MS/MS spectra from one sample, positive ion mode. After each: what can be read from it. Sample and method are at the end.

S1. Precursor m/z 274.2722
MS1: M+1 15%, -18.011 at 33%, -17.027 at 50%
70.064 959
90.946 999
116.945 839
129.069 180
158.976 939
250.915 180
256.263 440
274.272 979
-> Precursor loses H2O to 256.263. Fragments with one fitting formula: 70.064 C4H8N+. Often a marker: 70.064 (proline immonium); isomers are possible. No confident formula. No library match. Eluted at 26.7 min. Energy setting: 20.

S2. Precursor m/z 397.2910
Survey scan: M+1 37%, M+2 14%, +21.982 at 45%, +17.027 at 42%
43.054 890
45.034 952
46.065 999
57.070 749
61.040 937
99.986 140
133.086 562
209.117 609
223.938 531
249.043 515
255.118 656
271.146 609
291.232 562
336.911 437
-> Fragments with one fitting formula: 46.065 C2H8N+, 45.034 C2H5O+, 43.054 C3H7+. No confident formula. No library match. Eluted at 26.7 min. Energy setting: 20.

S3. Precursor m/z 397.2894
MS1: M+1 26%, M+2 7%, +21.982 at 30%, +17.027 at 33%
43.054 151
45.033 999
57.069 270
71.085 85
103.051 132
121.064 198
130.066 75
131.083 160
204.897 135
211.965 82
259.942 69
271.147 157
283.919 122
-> Tentative composition C23H41O5+. This scan alone may not settle the call. Estimated probability 0.75. Eluted at 26.7 min. Energy setting: 20.
Chance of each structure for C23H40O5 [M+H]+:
nonoxynol 4, CCCCCCCCCc1ccc(OCCOCCOCCOCCO)cc1 14%
CC(C)CCCCCCc1ccc(OCCOCCOCCOCCO)cc1 11%
none of these 75%
Annotated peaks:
43.054 C3H7+
45.033 C2H5O+
57.069 C4H9+
71.085 C5H11+
121.064 C8H9O+

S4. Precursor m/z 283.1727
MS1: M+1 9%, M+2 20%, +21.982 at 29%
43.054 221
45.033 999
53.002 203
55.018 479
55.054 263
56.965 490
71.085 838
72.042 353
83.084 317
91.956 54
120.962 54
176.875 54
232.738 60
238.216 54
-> Tentative composition C12H27O7+. Estimated probability 0.68. Eluted at 26.7 min. Energy setting: 20.
Annotated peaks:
43.054 C3H7+
45.033 C2H5O+
53.002 C3HO+
55.018 C3H3O+
55.054 C4H7+
71.085 C5H11+
83.084 C6H11+

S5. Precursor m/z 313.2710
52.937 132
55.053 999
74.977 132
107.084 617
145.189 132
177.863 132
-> Tentatively the lipid FA 18:1;O methyl ester (C19H36O3, [M+H]+). Estimated probability 0.56. Eluted at 26.7 min. Energy setting: 20.
Annotated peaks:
55.053 C4H7+
107.084 C8H11+

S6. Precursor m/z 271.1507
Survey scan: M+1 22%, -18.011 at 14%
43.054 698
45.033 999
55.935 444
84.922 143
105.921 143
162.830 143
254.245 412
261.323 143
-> Fragments with one fitting formula: 45.033 C2H5O+, 43.054 C3H7+. No confident formula. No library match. Eluted at 26.7 min. Energy setting: 20.

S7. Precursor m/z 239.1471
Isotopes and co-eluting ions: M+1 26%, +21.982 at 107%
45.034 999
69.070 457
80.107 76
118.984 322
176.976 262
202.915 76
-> Ion formula C10H23O6+; adduct and structure open. This scan alone may not settle the call. Eluted at 26.8 min. Energy setting: 20.

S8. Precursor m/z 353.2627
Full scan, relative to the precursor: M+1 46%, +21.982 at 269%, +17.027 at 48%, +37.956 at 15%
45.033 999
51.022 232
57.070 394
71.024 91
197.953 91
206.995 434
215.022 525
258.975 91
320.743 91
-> Fragments with one fitting formula: 71.024 C2H3N2O+, 51.022 C4H3+, 45.033 C2H5O+. No confident formula. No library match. Eluted at 26.8 min. Energy setting: 20.

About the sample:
Organism: Homo sapiens
Instrument: Bruker TIMS tof MS
Preparation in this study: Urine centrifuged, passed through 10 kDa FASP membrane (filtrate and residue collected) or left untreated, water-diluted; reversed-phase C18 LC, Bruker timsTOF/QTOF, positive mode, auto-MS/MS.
Extract: FASP residue (concentrate)
Material: urine
Run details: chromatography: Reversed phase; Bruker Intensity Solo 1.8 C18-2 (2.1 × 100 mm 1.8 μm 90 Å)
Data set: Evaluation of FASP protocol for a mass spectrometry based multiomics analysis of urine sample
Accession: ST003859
